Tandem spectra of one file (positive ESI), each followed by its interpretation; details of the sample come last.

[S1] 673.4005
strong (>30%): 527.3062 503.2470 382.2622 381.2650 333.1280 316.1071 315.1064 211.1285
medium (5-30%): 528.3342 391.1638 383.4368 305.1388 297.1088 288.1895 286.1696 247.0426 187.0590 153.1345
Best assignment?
Ion formula probably C36H58NaO10+. Another ion of the same compound would help confirm this. Confidence 0.60. Retention time: 4.6 min.
Fragment ions: 211.1285 C10H20NaO3+; 391.1638 C17H27O10+

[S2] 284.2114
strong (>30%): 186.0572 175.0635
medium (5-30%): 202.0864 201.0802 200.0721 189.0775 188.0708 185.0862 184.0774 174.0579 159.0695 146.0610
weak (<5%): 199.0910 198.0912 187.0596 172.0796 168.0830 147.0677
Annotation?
Probably not a sample metabolite as such: calcium adduct ion, CaC14H32N2O+. This scan alone may not settle the call. Confidence 0.82. Retention time: 4.7 min.

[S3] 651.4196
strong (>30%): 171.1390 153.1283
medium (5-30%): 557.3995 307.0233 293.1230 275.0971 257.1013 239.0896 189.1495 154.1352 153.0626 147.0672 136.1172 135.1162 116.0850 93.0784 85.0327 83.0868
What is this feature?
Ion formula probably C36H59O10+. This scan alone may not settle the call. Confidence 0.66. Retention time: 4.6 min.
Fragment ions: 83.0868 C6H11+; 135.1162 C10H15+; 153.1283 C10H17O+; 171.1390 C10H19O2+; 189.1495 C10H21O3+; 239.0896 C12H15O5+; 257.1013 C12H17O6+; 275.0971 C8H19O10+; 293.1230 C12H21O8+

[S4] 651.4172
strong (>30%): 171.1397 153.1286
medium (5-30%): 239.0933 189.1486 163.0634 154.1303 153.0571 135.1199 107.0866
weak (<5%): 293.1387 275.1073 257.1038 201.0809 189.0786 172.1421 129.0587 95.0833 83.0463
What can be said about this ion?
Ion formula probably C36H59O10+. This scan alone may not settle the call. Confidence 0.69. Retention time: 4.8 min.
Fragment ions: 107.0866 C8H11+; 153.1286 C10H17O+; 171.1397 C10H19O2+; 189.1486 C10H21O3+; 239.0933 C12H15O5+; 275.1073 C19H15O2+

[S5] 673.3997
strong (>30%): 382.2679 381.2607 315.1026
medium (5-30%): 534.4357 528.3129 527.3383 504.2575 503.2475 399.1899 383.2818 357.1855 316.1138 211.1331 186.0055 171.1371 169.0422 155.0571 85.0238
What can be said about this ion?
Ion formula probably C36H58NaO10+. Another ion of the same compound would help confirm this. Confidence 0.60. Retention time: 4.7 min.
Fragment ions: 171.1371 C10H19O2+; 211.1331 C12H19O3+; 383.2818 C22H39O5+

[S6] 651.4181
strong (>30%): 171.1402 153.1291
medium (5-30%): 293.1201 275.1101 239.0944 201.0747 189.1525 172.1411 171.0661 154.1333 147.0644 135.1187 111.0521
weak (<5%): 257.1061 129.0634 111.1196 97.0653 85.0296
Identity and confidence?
Ion formula probably C36H59O10+. This scan alone may not settle the call. Confidence 0.62. Retention time: 4.8 min.
Fragment ions: 135.1187 C10H15+; 147.0644 C6H11O4+; 153.1291 C10H17O+; 171.0661 C8H11O4+; 201.0747 C9H13O5+; 275.1101 C12H19O7+

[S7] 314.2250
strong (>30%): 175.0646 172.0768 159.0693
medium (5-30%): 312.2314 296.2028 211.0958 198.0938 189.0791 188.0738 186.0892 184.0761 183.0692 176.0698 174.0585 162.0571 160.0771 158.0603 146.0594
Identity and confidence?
Probably not a sample metabolite as such: calcium adduct ion, CaC17H33NNa+. Confidence 0.66. Retention time: 4.8 min.

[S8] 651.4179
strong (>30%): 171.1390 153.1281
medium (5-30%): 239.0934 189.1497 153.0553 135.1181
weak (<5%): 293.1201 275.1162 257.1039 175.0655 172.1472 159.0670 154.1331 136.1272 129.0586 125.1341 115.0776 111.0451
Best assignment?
Ion formula probably C36H59O10+. This scan alone may not settle the call. Confidence 0.55. Retention time: 4.9 min.
Fragment ions: 135.1181 C10H15+; 153.0553 C8H9O3+; 153.1281 C10H17O+; 171.1390 C10H19O2+; 189.1497 C10H21O3+; 239.0934 C12H15O5+; 257.1039 C12H17O6+

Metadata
Source: Pseudomonas aeruginosa
MS platform: microTOF LC
Preparation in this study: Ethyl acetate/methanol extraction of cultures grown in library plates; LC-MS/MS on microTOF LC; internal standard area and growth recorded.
Extract: ethyl acetate/methanol
Genotype: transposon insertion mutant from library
Strain: PA14
Study: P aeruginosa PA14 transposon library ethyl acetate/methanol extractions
